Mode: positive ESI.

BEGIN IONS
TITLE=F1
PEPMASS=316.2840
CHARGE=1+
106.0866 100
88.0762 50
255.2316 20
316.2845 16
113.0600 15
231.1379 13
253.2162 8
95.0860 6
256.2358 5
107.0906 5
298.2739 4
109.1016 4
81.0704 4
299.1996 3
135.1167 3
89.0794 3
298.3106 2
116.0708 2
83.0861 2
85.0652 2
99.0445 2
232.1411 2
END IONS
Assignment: [M+H]+ of C18H37NO3; probably N,N-bis(2-hydroxyethyl)tetradecanamide, CCCCCCCCCCCCCC(=O)N(CCO)CCO or a near isomer. Likely class: Fatty Acyls. Estimated probability 0.70. Eluted at 316 s.
Peaks:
  88.0762 C4H10NO+
  95.0860 C7H11+
  106.0866 C4H12NO2+
  113.0600 C6H9O2+
  253.2162 C16H29O2+ (loss of C2H9NO)
  255.2316 C16H31O2+ (loss of C2H7NO)
  298.2739 C18H36NO2+ (loss of H2O)
  316.2845 C18H38NO3+ (precursor)
Candidates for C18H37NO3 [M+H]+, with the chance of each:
  N,N-bis(2-hydroxyethyl)tetradecanamide, CCCCCCCCCCCCCC(=O)N(CCO)CCO: 0.70
  other: 0.30

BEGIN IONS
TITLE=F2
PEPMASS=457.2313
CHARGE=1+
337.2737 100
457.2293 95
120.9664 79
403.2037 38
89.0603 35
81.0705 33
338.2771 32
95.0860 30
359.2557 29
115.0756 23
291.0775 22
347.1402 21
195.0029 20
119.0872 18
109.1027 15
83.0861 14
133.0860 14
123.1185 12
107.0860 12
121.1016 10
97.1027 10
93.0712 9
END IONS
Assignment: Precursor loses H3PO4 to 359.2557. Small ions: 133.0860 C6H13O3+, 121.1016 C9H13+, 115.0756 C6H11O2+, 107.0860 C8H11+, 95.0860 C7H11+, 89.0603 C4H9O2+, 83.0861 C6H11+, 81.0705 C6H9+. Possible markers: 89.0603 (polyethylene glycol unit). Eluted at 317 s.

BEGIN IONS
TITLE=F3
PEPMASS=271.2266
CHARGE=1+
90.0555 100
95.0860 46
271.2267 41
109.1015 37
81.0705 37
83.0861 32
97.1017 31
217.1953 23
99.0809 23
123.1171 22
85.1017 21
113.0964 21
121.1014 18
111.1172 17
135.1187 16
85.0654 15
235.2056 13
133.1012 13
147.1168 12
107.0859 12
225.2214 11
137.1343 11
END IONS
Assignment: Ion C16H31O3+, likely [M+H]+ of C16H30O3; structure open. Estimated probability 0.87. Eluted at 317 s.
Peaks:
  81.0705 C6H9+
  83.0861 C6H11+
  85.0654 C5H9O+
  85.1017 C6H13+
  95.0860 C7H11+
  97.1017 C7H13+
  99.0809 C6H11O+
  107.0859 C8H11+
  109.1015 C8H13+
  111.1172 C8H15+
  113.0964 C7H13O+
  121.1014 C9H13+
  123.1171 C9H15+
  133.1012 C10H13+
  147.1168 C11H15+
  217.1953 C16H25+ (loss of 3 H2O)
  225.2214 C15H29O+ (loss of CH2O2)
  235.2056 C16H27O+ (loss of 2 H2O)
  271.2267 C16H31O3+ (precursor)

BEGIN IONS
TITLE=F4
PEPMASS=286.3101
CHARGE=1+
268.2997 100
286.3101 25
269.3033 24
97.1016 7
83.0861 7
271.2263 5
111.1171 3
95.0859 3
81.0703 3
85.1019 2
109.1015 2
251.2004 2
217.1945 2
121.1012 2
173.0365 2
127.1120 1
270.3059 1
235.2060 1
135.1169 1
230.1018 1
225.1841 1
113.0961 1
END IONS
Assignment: Tentatively 1-aminooctadecan-4-ol, CCCCCCCCCCCCCCC(O)CCCN or a related isomer (C18H39NO, [M+H]+). Estimated probability 0.53. Eluted at 317 s.
Peaks:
  83.0861 C6H11+
  97.1016 C7H13+
  268.2997 C18H38N+ (loss of H2O)
  286.3101 C18H40NO+ (precursor)

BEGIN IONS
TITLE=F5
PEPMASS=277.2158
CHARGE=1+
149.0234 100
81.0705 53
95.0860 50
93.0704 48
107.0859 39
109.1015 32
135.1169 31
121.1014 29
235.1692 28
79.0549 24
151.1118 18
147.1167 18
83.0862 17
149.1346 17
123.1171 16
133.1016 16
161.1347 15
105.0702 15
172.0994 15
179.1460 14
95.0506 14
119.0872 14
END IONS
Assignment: Precursor loses C3H6 to 235.1692. Small ions: 151.1118 C10H15O+, 147.1167 C11H15+, 135.1169 C10H15+, 133.1016 C10H13+, 123.1171 C9H15+, 121.1014 C9H13+, 109.1015 C8H13+, 107.0859 C8H11+, 105.0702 C8H9+, 95.0860 C7H11+, 93.0704 C7H9+, 83.0862 C6H11+, 81.0705 C6H9+, 79.0549 C6H7+. Eluted at 319 s.

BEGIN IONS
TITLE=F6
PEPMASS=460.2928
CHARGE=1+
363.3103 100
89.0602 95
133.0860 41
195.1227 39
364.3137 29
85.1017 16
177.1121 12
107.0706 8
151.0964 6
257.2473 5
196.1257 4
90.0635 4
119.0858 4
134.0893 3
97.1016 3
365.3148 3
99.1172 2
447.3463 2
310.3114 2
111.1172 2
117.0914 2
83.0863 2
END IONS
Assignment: [M+NH4]+ of C20H42O8S; probably CCCCCCCCCCCCOCCOCCOCCOCCOS(=O)(=O)O or a near isomer. Likely class: Organic sulfuric acids and derivatives. Estimated probability 0.74. Eluted at 321 s.
Peaks:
  85.1017 C6H13+
  89.0602 C4H9O2+
  107.0706 C4H11O3+
  133.0860 C6H13O3+
  151.0964 C6H15O4+
  177.1121 C8H17O4+
  195.1227 C8H19O5+
  257.2473 C16H33O2+
  363.3103 C20H43O5+ (loss of H3NO3S)
Candidates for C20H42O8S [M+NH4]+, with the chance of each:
  CCCCCCCCCCCCOCCOCCOCCOCCOS(=O)(=O)O: 0.74
  other: 0.26

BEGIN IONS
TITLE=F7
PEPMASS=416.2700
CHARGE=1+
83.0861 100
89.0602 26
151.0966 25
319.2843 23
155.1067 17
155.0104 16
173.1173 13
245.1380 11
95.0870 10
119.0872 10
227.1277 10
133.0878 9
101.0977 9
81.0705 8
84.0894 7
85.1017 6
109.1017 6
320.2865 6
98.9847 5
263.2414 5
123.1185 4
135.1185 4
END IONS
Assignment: Small ions: 155.1067 C9H15O2+, 109.1017 C8H13+, 89.0602 C4H9O2+, 85.1017 C6H13+, 83.0861 C6H11+, 81.0705 C6H9+. Possible markers: 89.0602 (polyethylene glycol unit). Eluted at 322 s.

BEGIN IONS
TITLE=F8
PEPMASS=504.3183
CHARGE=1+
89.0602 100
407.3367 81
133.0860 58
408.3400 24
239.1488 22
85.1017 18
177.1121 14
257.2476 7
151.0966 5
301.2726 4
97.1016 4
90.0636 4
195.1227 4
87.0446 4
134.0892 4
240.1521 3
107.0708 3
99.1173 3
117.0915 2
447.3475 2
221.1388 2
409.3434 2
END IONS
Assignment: [M+NH4]+ of C22H46O9S; probably C12-alkyl-5-ethoxy-sulfate, CCCCCCCCCCCCOCCOCCOCCOCCOCCOS(=O)(=O)O or a near isomer. Likely class: Organic sulfuric acids and derivatives. Estimated probability 0.74. Eluted at 322 s.
Peaks:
  85.1017 C6H13+
  89.0602 C4H9O2+
  97.1016 C7H13+
  133.0860 C6H13O3+
  151.0966 C6H15O4+
  177.1121 C8H17O4+
  239.1488 C10H23O6+
  257.2476 C16H33O2+
  407.3367 C22H47O6+ (loss of H3NO3S)
Candidates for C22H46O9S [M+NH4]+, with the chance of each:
  C12-alkyl-5-ethoxy-sulfate, CCCCCCCCCCCCOCCOCCOCCOCCOCCOS(=O)(=O)O: 0.74
  other: 0.26

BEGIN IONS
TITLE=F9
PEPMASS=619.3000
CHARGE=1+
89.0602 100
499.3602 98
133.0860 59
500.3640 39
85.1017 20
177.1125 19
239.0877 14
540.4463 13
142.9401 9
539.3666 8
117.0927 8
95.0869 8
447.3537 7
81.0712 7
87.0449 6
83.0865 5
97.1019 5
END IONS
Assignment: Small ions: 133.0860 C6H13O3+, 89.0602 C4H9O2+, 85.1017 C6H13+. Possible markers: 133.0860 (polyethylene glycol unit), 89.0602 (polyethylene glycol unit). Eluted at 324 s.

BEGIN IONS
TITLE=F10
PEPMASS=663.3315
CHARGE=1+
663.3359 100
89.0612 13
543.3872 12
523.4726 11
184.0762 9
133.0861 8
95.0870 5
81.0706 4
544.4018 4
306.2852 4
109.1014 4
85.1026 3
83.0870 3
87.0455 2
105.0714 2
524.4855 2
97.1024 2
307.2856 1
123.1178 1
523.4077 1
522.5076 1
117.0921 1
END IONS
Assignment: Small ions: 133.0861 C6H13O3+, 109.1014 C8H13+, 81.0706 C6H9+. Possible markers: 133.0861 (polyethylene glycol unit). Eluted at 325 s.

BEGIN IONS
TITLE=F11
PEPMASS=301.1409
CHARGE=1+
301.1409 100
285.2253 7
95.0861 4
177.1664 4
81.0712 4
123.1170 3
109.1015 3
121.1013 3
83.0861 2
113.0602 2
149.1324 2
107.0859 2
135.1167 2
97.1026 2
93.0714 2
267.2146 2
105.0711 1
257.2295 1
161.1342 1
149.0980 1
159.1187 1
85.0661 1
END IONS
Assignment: Ion C16H22NaO4+, likely [M+Na]+ of C16H22O4; structure open. Estimated probability 0.92. Eluted at 326 s.
Peaks:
  83.0861 C6H11+
  95.0861 C7H11+
  107.0859 C8H11+
  109.1015 C8H13+
  113.0602 C6H9O2+
  121.1013 C9H13+
  123.1170 C9H15+
  135.1167 C10H15+
  149.1324 C11H17+
  301.1409 C16H22NaO4+ (precursor)

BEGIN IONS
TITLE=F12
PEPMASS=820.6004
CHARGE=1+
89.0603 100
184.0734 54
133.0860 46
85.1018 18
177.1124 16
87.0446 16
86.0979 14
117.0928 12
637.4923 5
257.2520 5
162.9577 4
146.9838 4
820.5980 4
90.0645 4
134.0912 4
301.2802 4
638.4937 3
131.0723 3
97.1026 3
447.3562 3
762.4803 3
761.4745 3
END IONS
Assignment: Small ions: 133.0860 C6H13O3+, 89.0603 C4H9O2+, 87.0446 C4H7O2+, 85.1018 C6H13+. Possible markers: 133.0860 (polyethylene glycol unit), 89.0603 (polyethylene glycol unit). Eluted at 328 s.

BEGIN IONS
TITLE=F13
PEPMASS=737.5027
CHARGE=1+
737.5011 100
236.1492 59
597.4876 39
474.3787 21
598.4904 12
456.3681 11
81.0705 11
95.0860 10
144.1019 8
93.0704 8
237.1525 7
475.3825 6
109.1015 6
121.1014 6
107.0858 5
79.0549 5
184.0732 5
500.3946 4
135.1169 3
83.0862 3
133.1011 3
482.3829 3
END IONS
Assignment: The ion is C36H74NaO13+. This ion alone may not settle the call. Eluted at 329 s.

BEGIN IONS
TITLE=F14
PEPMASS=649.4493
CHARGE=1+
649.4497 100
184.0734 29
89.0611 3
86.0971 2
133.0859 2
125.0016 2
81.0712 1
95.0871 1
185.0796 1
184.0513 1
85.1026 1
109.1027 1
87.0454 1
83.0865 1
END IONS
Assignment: Small ions: 133.0859 C6H13O3+, 86.0971 C5H12N+. Eluted at 331 s.

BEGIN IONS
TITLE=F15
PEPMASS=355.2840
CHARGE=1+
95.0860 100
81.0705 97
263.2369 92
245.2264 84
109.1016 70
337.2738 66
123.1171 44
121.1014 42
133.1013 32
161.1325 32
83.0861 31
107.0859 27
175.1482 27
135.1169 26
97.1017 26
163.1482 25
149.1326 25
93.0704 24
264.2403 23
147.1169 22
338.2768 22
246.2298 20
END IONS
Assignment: Ion C21H39O4+, likely [M+H]+ of C21H38O4; structure open. Estimated probability 0.96. Eluted at 334 s.
Peaks:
  81.0705 C6H9+
  83.0861 C6H11+
  93.0704 C7H9+
  95.0860 C7H11+
  97.1017 C7H13+
  107.0859 C8H11+
  109.1016 C8H13+
  121.1014 C9H13+
  123.1171 C9H15+
  133.1013 C10H13+
  135.1169 C10H15+
  147.1169 C11H15+
  149.1326 C11H17+
  161.1325 C12H17+
  163.1482 C12H19+
  175.1482 C13H19+
  245.2264 C18H29+
  263.2369 C18H31O+ (loss of C3H8O3)
  337.2738 C21H37O3+ (loss of H2O)

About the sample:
Sample origin: Zea mays
Mass spectrometer: Q-Exactive
Health: infected
Method: Q-Exactive LC-MS/MS
Project: 3D-Maize I
Accession: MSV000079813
